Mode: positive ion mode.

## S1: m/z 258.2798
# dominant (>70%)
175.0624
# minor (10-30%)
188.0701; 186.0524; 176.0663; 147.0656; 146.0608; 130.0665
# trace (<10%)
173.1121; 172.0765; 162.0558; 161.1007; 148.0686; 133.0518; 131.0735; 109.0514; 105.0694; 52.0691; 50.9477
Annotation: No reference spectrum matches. No formula scored well. It comes off at 10.7 min.

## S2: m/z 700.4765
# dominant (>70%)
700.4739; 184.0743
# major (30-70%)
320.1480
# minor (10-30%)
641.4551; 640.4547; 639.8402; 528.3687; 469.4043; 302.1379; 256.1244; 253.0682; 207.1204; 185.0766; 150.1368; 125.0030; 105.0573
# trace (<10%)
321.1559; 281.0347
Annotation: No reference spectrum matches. No formula scored well. Precursor loses C2H4O2 to 640.4547. It comes off at 10.6 min.

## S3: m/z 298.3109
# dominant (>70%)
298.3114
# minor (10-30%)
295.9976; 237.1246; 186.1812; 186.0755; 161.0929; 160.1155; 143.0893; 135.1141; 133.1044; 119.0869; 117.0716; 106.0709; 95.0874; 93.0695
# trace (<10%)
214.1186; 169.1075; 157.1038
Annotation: Tentative composition C19H40NO+. Much of the strong signal is not assigned to this ion. It comes off at 10.3 min.

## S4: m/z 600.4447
# dominant (>70%)
225.0765 [C11H13O5+]
# minor (10-30%)
281.1389 [C15H21O5+]; 226.0801; 207.0654 [C11H11O4+]; 179.0701 [C10H11O3+]; 161.0583
# trace (<10%)
490.3136; 488.2998; 419.2494; 299.1479 [C15H23O6+]; 264.1215 [C14H18NO4+]; 197.0841; 151.0761 [C9H11O2+]; 135.0839; 133.0721; 123.1184; 118.1008; 62.9456
Annotation: Likely formula C33H58O8 ([M+NH4]+, ion C33H62NO8+). Confidence 0.76. It comes off at 10.4 min.

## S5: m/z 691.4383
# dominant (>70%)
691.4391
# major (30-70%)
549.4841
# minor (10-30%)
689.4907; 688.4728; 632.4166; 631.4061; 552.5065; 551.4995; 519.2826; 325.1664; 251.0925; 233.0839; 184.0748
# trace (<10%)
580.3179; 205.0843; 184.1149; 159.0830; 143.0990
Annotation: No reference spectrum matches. No formula scored well. It comes off at 10.3 min.

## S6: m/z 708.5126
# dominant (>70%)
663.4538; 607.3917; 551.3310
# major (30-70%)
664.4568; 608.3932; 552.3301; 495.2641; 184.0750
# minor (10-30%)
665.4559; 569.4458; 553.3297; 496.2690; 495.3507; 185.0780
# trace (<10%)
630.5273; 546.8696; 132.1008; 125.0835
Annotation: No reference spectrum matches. No formula scored well. Precursor loses C2H7N to 663.4538. It comes off at 10.5 min.

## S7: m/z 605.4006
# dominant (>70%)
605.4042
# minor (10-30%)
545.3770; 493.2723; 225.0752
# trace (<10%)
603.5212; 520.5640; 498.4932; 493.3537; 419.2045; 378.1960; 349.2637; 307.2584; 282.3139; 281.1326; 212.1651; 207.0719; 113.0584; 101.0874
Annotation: Tentative composition C33H58NaO8+. Another ion of the same compound would help confirm this. It comes off at 10.4 min.

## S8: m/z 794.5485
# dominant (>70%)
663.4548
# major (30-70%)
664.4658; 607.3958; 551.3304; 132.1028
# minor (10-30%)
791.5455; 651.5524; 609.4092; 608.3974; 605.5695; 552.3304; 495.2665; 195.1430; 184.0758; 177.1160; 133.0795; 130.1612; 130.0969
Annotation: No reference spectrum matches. No formula scored well. Small ions: 132.1028 C6H14NO2+, 130.0969 C5H12N3O+. It comes off at 10.6 min.

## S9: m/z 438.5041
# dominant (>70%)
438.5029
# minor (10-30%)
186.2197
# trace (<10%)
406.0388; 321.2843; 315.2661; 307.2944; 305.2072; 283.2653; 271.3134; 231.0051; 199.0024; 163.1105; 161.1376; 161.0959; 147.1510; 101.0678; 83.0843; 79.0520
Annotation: Tentative composition C30H64N+. It comes off at 10.5 min.

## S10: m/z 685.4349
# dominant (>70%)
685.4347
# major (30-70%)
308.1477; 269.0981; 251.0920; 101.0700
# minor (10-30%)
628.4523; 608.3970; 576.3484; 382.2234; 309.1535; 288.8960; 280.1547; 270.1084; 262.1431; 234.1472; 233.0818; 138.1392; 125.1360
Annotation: Ion formula C42H63NaO4P+; adduct and structure open. Another ion of the same compound would help confirm this. It comes off at 10.4 min.

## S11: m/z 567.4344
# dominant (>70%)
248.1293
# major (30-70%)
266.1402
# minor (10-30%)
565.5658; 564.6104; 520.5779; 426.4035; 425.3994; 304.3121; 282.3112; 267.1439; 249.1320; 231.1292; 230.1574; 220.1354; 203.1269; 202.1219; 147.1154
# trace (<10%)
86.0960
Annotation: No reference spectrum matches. No formula scored well. Small ions: 86.0960 C5H12N+. It comes off at 10.0 min.

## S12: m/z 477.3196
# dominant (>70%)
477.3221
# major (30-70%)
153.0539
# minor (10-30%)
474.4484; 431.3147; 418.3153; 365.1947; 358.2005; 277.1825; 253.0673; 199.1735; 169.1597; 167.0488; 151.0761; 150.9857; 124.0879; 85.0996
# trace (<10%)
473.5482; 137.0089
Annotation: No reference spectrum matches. No formula scored well. Precursor loses CH2O2 to 431.3147. Small ions: 151.0761 C9H11O2+. It comes off at 9.7 min.

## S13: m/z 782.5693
# dominant (>70%)
184.0737 [C5H15NO4P+]
# minor (10-30%)
782.5740 [C44H81NO8P+ (precursor)]; 607.3927
# trace (<10%)
664.4514; 663.4503; 551.3274; 495.2722; 364.1748; 346.1683; 185.0764; 124.0876
Annotation: Likely the lipid PC 36:4 (C44H80NO8P, [M+H]+). Confidence 0.74. It comes off at 10.5 min.

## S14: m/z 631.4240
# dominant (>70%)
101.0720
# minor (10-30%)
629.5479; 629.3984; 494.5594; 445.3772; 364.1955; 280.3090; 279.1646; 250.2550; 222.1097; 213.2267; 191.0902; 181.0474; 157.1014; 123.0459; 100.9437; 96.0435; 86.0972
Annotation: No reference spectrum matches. No formula scored well. Small ions: 157.1014 C12H13+, 86.0972 C5H12N+. Possible markers: 86.0972 (leucine or isoleucine immonium). It comes off at 10.8 min.

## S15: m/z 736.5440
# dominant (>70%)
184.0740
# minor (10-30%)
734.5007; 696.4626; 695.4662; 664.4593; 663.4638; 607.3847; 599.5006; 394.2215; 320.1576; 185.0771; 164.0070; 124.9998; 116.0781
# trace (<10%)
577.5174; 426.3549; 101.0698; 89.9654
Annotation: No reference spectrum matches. No formula scored well. Small ions: 101.0698 C4H9N2O+. It comes off at 10.6 min.

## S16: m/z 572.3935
# dominant (>70%)
572.3940 [C32H55NNaO6+ (precursor)]
# major (30-70%)
512.3692 [C30H51NNaO4+ (loss of C2H4O2)]; 248.1291 [C14H18NO3+]
# minor (10-30%)
513.3743; 461.2745 [C24H40NNaO6+•]; 460.2652 [C24H39NNaO6+]; 401.2458; 400.2456 [C22H35NNaO4+]; 266.1417; 230.1168 [C14H16NO2+]; 202.1211
# trace (<10%)
514.3741; 348.1429 [C16H23NNaO6+]; 317.1678; 249.1320; 203.0953; 132.1043; 118.0871 [C5H12NO2+]
Annotation: Tentative composition C32H55NNaO6+. Confidence 0.51. It comes off at 10.0 min.

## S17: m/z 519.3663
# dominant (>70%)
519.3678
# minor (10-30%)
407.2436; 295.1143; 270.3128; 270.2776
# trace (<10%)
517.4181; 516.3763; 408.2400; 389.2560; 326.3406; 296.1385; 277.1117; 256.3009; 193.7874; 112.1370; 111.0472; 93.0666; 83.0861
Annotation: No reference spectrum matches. No formula scored well. Small ions: 83.0861 C6H11+. It comes off at 10.6 min.

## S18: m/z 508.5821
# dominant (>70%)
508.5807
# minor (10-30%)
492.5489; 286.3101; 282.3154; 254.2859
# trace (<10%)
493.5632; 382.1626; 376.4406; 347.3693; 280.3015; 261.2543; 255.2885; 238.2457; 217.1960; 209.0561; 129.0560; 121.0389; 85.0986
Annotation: Tentative composition C35H74N+. It comes off at 9.7 min.

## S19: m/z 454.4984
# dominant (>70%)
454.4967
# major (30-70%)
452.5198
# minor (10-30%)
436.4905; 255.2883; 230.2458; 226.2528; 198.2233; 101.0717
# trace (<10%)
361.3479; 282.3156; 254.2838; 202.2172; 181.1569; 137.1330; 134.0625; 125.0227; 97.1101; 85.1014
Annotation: Tentative composition C30H64NO+. It comes off at 10.1 min.

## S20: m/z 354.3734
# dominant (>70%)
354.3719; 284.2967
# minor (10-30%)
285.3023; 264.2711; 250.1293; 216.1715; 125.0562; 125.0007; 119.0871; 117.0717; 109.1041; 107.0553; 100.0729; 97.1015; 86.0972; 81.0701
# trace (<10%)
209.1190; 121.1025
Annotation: Tentative composition C23H48NO+. It comes off at 10.3 min.

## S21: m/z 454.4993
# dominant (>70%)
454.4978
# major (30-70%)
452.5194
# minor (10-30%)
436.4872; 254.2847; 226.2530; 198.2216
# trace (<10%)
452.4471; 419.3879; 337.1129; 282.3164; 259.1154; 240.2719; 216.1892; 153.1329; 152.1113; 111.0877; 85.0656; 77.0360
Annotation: Ion formula C30H64NO+; adduct and structure open. This scan alone may not settle the call. It comes off at 10.7 min.

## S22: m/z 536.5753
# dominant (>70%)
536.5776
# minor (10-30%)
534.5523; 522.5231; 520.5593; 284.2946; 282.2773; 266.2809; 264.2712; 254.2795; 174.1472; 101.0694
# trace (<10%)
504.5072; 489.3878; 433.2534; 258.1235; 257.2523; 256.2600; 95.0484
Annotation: Ion formula C36H74NO+; adduct and structure open. This scan alone may not settle the call. It comes off at 10.1 min.

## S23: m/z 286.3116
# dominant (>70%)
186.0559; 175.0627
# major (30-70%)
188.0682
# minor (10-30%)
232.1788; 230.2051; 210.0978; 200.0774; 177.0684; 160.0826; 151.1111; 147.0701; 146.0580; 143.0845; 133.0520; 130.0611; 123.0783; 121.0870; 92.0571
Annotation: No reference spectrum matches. No formula scored well. It comes off at 10.2 min.

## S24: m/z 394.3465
# dominant (>70%)
394.3469 [C28H44N+ (precursor)]
# major (30-70%)
134.0964 [C9H12N+]
# trace (<10%)
324.2620; 324.0154; 323.2575; 322.3322; 265.2209; 253.0616; 227.8223; 217.9228; 186.0729; 183.1075; 135.1052; 124.0844; 119.1521; 110.0730; 101.0736; 81.0671
Annotation: Tentatively DODPA, CC(C)(C)CC(C)(C)c1ccc(Nc2ccc(C(C)(C)CC(C)(C)C)cc2)cc1 or a related isomer (C28H43N, [M+H]+). Confidence 0.70. It comes off at 10.8 min.
Structure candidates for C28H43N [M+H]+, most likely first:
  DODPA, CC(C)(C)CC(C)(C)c1ccc(Nc2ccc(C(C)(C)CC(C)(C)C)cc2)cc1: 0.43
  CCC(C)CC(C)(C)c1ccc(Nc2ccc(C(C)(C)CC(C)(C)C)cc2)cc1: 0.06
  other: 0.51

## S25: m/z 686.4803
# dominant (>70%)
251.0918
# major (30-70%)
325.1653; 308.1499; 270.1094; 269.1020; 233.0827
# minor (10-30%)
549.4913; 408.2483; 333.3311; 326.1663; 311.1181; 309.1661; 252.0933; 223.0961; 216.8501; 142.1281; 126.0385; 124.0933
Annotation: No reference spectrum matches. No formula scored well. It comes off at 10.3 min.

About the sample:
MS platform: maXis
Run type: blank
Project: WinCF pH Experiments
Repository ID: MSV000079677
